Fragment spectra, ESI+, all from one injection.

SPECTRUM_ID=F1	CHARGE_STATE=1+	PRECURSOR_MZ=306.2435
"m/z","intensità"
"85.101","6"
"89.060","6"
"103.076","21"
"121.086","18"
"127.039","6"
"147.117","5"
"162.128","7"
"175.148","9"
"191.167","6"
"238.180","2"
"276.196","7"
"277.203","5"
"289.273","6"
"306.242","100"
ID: Ion formula probably C19H32NO2+. (p = 0.87). Eluted at 5.8 min.
Annotated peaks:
  306.242 C19H32NO2+ (precursor)
  277.203 C17H27NO2+•
  276.196 C17H26NO2+ loss of C2H6
  238.180 C14H24NO2+ loss of C5H8
  191.167 C13H21N+•
  175.148 C13H19+
  162.128 C11H16N+
  147.117 C11H15+
  103.076 C5H11O2+
  85.101 C6H13+

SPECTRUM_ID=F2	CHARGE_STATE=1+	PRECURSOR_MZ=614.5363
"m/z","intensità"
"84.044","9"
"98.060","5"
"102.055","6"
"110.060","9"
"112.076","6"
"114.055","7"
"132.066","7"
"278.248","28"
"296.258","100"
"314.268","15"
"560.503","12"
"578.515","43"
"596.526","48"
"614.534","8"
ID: A weak lead: Cer 36:1;O5, C36H71NO6, [M+H]+. (p = 0.83). Eluted at 6.4 min.
Annotated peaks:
  614.534 C36H72NO6+ (precursor)
  596.526 C36H70NO5+ loss of H2O
  578.515 C36H68NO4+ loss of 2 H2O
  560.503 C36H66NO3+ loss of 3 H2O
  314.268 C18H36NO3+
  296.258 C18H34NO2+
  278.248 C18H32NO+
  132.066 C5H10NO3+
  114.055 C5H8NO2+
  112.076 C6H10NO+
  110.060 C6H8NO+
  102.055 C4H8NO2+
  98.060 C5H8NO+
  84.044 C4H6NO+

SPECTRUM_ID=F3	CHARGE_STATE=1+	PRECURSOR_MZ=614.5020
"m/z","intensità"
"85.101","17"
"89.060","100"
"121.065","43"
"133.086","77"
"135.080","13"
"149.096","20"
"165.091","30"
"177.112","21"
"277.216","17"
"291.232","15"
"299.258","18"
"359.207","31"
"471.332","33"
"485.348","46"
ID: Small ions: 149.096 C10H13O+, 89.060 C4H9O2+, 85.101 C6H13+. Possible markers: 89.060 (polyethylene glycol unit). Formula candidates: C35H68NO7+ 0.41. Eluted at 6.1 min.

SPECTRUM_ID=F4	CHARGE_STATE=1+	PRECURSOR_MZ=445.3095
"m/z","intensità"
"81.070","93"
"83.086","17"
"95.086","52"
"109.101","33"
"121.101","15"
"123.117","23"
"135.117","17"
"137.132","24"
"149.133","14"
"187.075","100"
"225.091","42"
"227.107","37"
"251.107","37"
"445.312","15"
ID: [M+H]+ of C31H40O2; probably Menaquinone-4, CC(C)=CCCC(C)=CCCC(C)=CCCC(C)=CCC1=C(C)C(=O)c2ccccc2C1=O or a near isomer. (p = 0.83). Eluted at 6.0 min.
Possible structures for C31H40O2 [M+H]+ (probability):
  25% Menaquinone-4, CC(C)=CCCC(C)=CCCC(C)=CCCC(C)=CCC1=C(C)C(=O)c2ccccc2C1=O
  4% CC(C)=CCCC(C)=CCCC(C)=CCCC1(C)C=Cc2c(C)c(O)c3ccccc3c2O1
  71% not listed
Annotated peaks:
  445.312 C31H41O2+ (precursor)
  251.107 C17H15O2+
  227.107 C15H15O2+
  225.091 C15H13O2+
  187.075 C12H11O2+
  149.133 C11H17+
  137.132 C10H17+
  135.117 C10H15+
  123.117 C9H15+
  121.101 C9H13+
  109.101 C8H13+
  95.086 C7H11+
  83.086 C6H11+
  81.070 C6H9+

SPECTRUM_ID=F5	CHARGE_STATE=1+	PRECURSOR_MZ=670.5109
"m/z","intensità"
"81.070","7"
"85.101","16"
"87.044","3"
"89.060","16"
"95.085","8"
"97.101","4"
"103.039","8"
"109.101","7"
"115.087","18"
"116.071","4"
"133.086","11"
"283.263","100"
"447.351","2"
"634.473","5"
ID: Tentatively CCCCCCCCCCCCCCCC(=O)OCCOCCOCCOCCOCCOCCOCCOCCOCCO or a related isomer (C34H68O11, [M+NH4]+). (p = 0.51). Eluted at 5.8 min.
Possible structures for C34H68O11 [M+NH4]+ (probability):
  38% CCCCCCCCCCCCCCCC(=O)OCCOCCOCCOCCOCCOCCOCCOCCOCCO
  62% not listed
Annotated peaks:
  283.263 C18H35O2+
  133.086 C6H13O3+
  109.101 C8H13+
  103.039 C4H7O3+
  97.101 C7H13+
  95.085 C7H11+
  89.060 C4H9O2+
  85.101 C6H13+
  81.070 C6H9+

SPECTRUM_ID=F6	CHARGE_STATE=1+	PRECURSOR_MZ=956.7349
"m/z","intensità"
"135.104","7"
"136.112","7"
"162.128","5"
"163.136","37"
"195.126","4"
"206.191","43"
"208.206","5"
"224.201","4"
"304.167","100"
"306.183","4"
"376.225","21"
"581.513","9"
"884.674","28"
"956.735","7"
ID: Small ions: 162.128 C11H16N+, 136.112 C9H14N+. Eluted at 5.8 min.

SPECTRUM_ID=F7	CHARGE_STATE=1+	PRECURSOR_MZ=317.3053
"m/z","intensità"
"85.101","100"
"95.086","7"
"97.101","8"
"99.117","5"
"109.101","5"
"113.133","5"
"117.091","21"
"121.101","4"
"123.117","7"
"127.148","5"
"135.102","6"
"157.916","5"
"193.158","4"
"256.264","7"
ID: C19H41O3+; most likely C19H40O3 as [M+H]+. No structure assigned. (p = 0.88). Eluted at 5.9 min.
Annotated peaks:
  135.102 C6H15O3+
  127.148 C9H19+
  123.117 C9H15+
  121.101 C9H13+
  117.091 C6H13O2+
  113.133 C8H17+
  109.101 C8H13+
  99.117 C7H15+
  97.101 C7H13+
  95.086 C7H11+
  85.101 C6H13+

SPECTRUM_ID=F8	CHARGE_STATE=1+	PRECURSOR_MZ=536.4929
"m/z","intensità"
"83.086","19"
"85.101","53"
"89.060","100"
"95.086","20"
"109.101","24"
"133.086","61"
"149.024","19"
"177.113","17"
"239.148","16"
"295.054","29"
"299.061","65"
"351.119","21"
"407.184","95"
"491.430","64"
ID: Small ions: 133.086 C6H13O3+, 109.101 C8H13+, 95.086 C7H11+, 89.060 C4H9O2+, 85.101 C6H13+, 83.086 C6H11+. Possible markers: 133.086 (polyethylene glycol unit), 89.060 (polyethylene glycol unit). Eluted at 6.3 min.

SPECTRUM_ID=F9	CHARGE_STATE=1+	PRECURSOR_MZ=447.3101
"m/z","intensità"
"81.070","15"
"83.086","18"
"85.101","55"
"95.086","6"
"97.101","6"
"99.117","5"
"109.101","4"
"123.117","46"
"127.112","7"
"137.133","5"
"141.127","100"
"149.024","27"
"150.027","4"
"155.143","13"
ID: Formula candidates: C27H43O5+ 0.76. Under C27H43O5+: assigned ions: 155.143 C10H19O+, 149.024 C8H5O3+, 141.127 C9H17O+, 137.133 C10H17+, 127.112 C8H15O+, 123.117 C9H15+, 109.101 C8H13+, 99.117 C7H15+, 97.101 C7H13+, 95.086 C7H11+, 85.101 C6H13+, 83.086 C6H11+, 81.070 C6H9+. Eluted at 5.8 min.

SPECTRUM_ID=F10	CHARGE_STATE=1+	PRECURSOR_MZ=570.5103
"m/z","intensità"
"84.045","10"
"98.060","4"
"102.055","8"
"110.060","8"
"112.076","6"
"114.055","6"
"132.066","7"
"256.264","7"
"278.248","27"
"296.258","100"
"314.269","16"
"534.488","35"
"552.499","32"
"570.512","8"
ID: A weak lead: Cer 34:1;O4, C34H67NO5, [M+H]+. (p = 0.82). Eluted at 6.4 min.
Annotated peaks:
  570.512 C34H68NO5+ (precursor)
  552.499 C34H66NO4+ loss of H2O
  534.488 C34H64NO3+ loss of 2 H2O
  314.269 C18H36NO3+
  296.258 C18H34NO2+
  278.248 C18H32NO+
  256.264 C16H34NO+
  132.066 C5H10NO3+
  114.055 C5H8NO2+
  112.076 C6H10NO+
  110.060 C6H8NO+
  102.055 C4H8NO2+
  98.060 C5H8NO+
  84.045 C4H6NO+

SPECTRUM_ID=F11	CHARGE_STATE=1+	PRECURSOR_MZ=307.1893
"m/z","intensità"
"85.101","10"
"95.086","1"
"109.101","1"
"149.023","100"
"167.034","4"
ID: C18H27O4+; most likely C18H26O4 as [M+H]+. No structure assigned. Likely class: Benzene and substituted derivatives. (p = 0.97). Eluted at 5.8 min.
Possible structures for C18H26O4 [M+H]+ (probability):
  30% Dipentyl phthalate, CCCCCOC(=O)c1ccccc1C(=O)OCCCCC
  4% Diisopentyl phthalate, CC(C)CCOC(=O)c1ccccc1C(=O)OCCC(C)C
  3% 1-O-butyl 2-O-hexyl benzene-1,2-dicarboxylate, CCCCCCOC(=O)c1ccccc1C(=O)OCCCC
  63% not listed
Annotated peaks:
  149.023 C8H5O3+
  85.101 C6H13+

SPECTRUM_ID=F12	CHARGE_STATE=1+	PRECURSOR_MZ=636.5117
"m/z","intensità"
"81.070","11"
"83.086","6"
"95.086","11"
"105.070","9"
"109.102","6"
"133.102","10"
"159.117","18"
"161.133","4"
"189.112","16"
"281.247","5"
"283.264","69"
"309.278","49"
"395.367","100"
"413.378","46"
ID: Small ions: 159.117 C12H15+, 133.102 C10H13+, 109.102 C8H13+, 105.070 C8H9+, 95.086 C7H11+, 83.086 C6H11+, 81.070 C6H9+. Formula candidates: C38H71NO4P+ 0.21. Eluted at 6.5 min.

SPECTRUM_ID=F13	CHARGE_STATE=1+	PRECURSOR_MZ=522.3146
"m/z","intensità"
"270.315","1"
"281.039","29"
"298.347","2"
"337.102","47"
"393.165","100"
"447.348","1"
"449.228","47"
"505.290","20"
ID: Formula candidates: C39H40N+ 0.52; C25H45N3NaO7+ 0.19. Under C39H40N+: peaks explained: 505.290 C39H37+, 449.228 C35H29+, 393.165 C31H21+. Eluted at 6.2 min.

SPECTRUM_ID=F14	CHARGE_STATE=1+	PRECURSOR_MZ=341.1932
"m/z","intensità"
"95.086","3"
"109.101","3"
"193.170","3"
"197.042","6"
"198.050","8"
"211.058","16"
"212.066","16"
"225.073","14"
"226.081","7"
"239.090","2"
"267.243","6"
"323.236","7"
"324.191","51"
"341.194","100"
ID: Small ions: 109.101 C8H13+, 95.086 C7H11+. Formula candidates: C22H29OS+ 0.11. Eluted at 5.8 min.

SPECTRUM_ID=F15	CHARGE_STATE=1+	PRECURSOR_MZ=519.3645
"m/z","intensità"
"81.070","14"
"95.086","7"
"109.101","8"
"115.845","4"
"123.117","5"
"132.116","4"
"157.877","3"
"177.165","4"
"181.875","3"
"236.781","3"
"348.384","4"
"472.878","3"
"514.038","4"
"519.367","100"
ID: C29H52NaO6+; most likely C29H52O6 as [M+Na]+. No structure assigned. This ion alone may not settle the call. (p = 0.71). Eluted at 6.6 min.
Annotated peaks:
  519.367 C29H52NaO6+ (precursor)
  177.165 C13H21+
  123.117 C9H15+
  109.101 C8H13+
  95.086 C7H11+
  81.070 C6H9+

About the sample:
Source: Amycolatopsis
MS platform: Q-Exactive
Study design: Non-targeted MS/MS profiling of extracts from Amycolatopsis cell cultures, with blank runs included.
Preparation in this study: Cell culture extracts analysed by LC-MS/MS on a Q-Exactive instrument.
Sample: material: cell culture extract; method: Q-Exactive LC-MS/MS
Project: Amycolatopsis Extracts
